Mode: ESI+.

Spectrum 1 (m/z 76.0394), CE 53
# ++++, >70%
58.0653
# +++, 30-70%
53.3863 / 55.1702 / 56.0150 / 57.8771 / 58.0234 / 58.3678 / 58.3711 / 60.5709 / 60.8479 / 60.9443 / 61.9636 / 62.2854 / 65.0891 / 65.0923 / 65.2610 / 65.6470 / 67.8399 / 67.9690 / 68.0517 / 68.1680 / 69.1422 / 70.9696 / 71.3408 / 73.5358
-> Tentative composition C2H6NO2+. A better scan would help confirm this. Some main peaks are unassigned, so the spectrum may be mixed. Eluted at 37 s.

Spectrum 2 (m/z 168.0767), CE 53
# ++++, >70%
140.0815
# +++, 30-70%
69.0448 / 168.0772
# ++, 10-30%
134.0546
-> Likely formula C7H9N3O2 ([M+H]+, ion C7H10N3O2+). Eluted at 40 s.
Peak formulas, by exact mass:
69.0448 = C3H5N2+ (loss of C4H5NO2)
140.0815 = C6H10N3O+ (loss of CO)
168.0772 = C7H10N3O2+ (precursor)
Chance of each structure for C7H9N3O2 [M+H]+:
Cc1c(O)nc2n(c1=O)CCN2 35%
6-amino-3-methyl-1,5-dihydropyrrolo[2,3-b][1,4]oxazin-2-one, CC1Oc2[nH]c(N)cc2NC1=O 3%
something else 62%

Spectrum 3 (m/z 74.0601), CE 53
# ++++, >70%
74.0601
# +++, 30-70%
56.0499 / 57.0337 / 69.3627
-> Likely formula C3H7NO ([M+H]+, ion C3H8NO+). The spectrum may be mixed. Eluted at 40 s.
Peak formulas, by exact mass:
56.0499 = C3H6N+ (loss of H2O)
57.0337 = C3H5O+ (loss of NH3)
74.0601 = C3H8NO+ (precursor)
Chance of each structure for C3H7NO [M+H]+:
Aminoacetone, CC(=O)CN 22%
Propanamide, CCC(N)=O 9%
2-aminoprop-2-en-1-ol, C=C(N)CO 3%
something else 66%

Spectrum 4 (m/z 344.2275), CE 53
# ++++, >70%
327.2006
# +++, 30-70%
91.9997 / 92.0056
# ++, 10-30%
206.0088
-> Ion formula C14H34NO8+; adduct and structure open. A better scan would help confirm this. Eluted at 40 s.

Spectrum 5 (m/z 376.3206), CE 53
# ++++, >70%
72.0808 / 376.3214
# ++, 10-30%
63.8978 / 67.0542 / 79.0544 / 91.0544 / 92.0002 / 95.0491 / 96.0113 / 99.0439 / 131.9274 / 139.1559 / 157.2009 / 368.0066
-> Tentative composition C24H42NO2+. Eluted at 42 s.
Peak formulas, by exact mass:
67.0542 = C5H7+
72.0808 = C4H10N+
79.0544 = C6H7+
91.0544 = C7H7+
95.0491 = C6H7O+
99.0439 = C5H7O2+
376.3214 = C24H42NO2+ (precursor)
Chance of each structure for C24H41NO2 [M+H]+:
CCCCCC=CCC=CCC=CCC=CCCCC(=O)OCCN(C)C 12%
N-(4-hydroxybutyl)icosa-5,8,11,14-tetraenamide, CCCCCC=CCC=CCC=CCC=CCCCC(=O)NCCCCO 11%
CCCCCCC#CC1CCCC1CC=CCCCC(=O)OCCN(C)C 5%
something else 72%

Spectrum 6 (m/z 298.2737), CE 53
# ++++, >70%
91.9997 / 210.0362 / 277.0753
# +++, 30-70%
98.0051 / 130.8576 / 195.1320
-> Tentative composition C18H36NO2+. A better scan would help confirm this. Some main peaks are unassigned, so the spectrum may be mixed. Eluted at 43 s.

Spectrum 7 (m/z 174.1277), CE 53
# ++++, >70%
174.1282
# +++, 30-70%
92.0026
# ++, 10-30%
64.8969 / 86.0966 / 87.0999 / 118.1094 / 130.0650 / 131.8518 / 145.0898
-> Ion formula C12H16N+; adduct and structure open. A better scan would help confirm this. Eluted at 43 s.

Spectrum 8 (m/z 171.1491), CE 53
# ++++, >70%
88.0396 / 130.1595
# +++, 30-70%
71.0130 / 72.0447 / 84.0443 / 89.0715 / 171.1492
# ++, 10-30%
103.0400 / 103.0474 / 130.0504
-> Ion formula C9H19N2O+; adduct and structure open. A better scan would help confirm this. Some main peaks are unassigned, so the spectrum may be mixed. Eluted at 43 s.

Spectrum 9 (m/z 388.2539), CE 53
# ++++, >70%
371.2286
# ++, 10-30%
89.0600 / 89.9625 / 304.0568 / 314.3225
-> Tentatively Octaethylene glycol, OCCOCCOCCOCCOCCOCCOCCOCCO (C16H34O9, [M+NH4]+). Eluted at 43 s.
Peak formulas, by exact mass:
89.0600 = C4H9O2+
371.2286 = C16H35O9+ (loss of NH3)
Chance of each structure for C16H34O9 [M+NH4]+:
Octaethylene glycol, OCCOCCOCCOCCOCCOCCOCCOCCO 67%
something else 33%

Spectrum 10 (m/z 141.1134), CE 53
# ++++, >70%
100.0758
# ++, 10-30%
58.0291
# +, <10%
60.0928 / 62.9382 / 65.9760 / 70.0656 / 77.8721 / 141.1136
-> Tentative composition C6H13N4+. Eluted at 43 s.

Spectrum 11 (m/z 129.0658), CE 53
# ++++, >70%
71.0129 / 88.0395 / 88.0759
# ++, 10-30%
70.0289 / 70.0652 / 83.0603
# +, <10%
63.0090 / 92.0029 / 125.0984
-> Ion formula C5H9N2O2+; adduct and structure open. Eluted at 43 s.
Peak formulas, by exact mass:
70.0289 = C3H4NO+ (loss of C2H5NO)
70.0652 = C4H8N+ (loss of CHNO2)
71.0129 = C3H3O2+ (loss of C2H6N2)
83.0603 = C4H7N2+ (loss of CH2O2)
88.0395 = C3H6NO2+ (loss of C2H3N)

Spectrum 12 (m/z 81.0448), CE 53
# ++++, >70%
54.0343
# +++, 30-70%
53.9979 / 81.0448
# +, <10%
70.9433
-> Likely formula C4H4N2 ([M+H]+, ion C4H5N2+). Eluted at 46 s.
Peak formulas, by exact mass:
54.0343 = C3H4N+ (loss of HCN)
81.0448 = C4H5N2+ (precursor)
Chance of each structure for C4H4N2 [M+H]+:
Pyrimidine, c1cncnc1 37%
Pyrazine, c1cnccn1 8%
Pyridazine, c1ccnnc1 4%
something else 51%

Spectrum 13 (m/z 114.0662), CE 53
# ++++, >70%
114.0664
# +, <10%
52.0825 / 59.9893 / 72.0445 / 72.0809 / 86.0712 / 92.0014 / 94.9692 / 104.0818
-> Likely formula C4H7N3O ([M+H]+, ion C4H8N3O+). A better scan would help confirm this. Eluted at 46 s.
Peak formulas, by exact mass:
72.0445 = C3H6NO+ (loss of CH2N2)
86.0712 = C3H8N3+ (loss of CO)
114.0664 = C4H8N3O+ (precursor)
Chance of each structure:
Creatinine, CN1CC(=O)NC1=N as [M+H]+ 33%
Creatine, CN(CC(=O)O)C(=N)N as [M+H-H2O]+ 13%
something else 54%

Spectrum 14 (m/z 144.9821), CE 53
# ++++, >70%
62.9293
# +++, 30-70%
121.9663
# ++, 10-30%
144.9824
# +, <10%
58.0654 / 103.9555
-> Reads as inorganic or metal-containing ion. Eluted at 46 s.

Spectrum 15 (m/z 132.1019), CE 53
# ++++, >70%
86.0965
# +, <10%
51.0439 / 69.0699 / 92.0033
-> Likely formula C6H13NO2 ([M+H]+, ion C6H14NO2+). Class: Carboxylic acids and derivatives. Eluted at 46 s.
Peak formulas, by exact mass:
69.0699 = C5H9+ (loss of CH5NO2)
86.0965 = C5H12N+ (loss of CH2O2)
Chance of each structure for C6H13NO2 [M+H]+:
Leucine, CC(C)CC(N)C(=O)O 34%
Norleucine, CCCCC(N)C(=O)O 5%
something else 61%

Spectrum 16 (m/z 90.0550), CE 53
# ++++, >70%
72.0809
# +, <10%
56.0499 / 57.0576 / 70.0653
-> Ion formula C3H8NO2+; adduct and structure open. Some main peaks are unassigned, so the spectrum may be mixed. The spectrum may be mixed. Eluted at 47 s.

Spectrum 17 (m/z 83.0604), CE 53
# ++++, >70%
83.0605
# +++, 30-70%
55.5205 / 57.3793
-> Ion formula C4H7N2+; adduct and structure open. A better scan would help confirm this. Some main peaks are unassigned, so the spectrum may be mixed. Eluted at 49 s.

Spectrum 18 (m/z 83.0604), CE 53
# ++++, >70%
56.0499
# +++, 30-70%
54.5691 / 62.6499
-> Ion formula C4H7N2+; adduct and structure open. A better scan would help confirm this. Some main peaks are unassigned, so the spectrum may be mixed. Eluted at 49 s.

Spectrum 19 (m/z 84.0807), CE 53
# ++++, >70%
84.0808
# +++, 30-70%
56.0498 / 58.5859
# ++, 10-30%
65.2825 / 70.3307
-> Ion formula C5H10N+; adduct and structure open. A better scan would help confirm this. The spectrum may be mixed. Eluted at 49 s.

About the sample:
Acquired on: Thermo Q Exactive Orbitrap
Sample: run type: pooled QC; chromatography: HILIC; Merck SeQuant ZIC-HILIC (150 x 2.1 mm, 5 µm); treatment group: Quality Control; material: Duodenum; sample source: Quality Control
Dataset: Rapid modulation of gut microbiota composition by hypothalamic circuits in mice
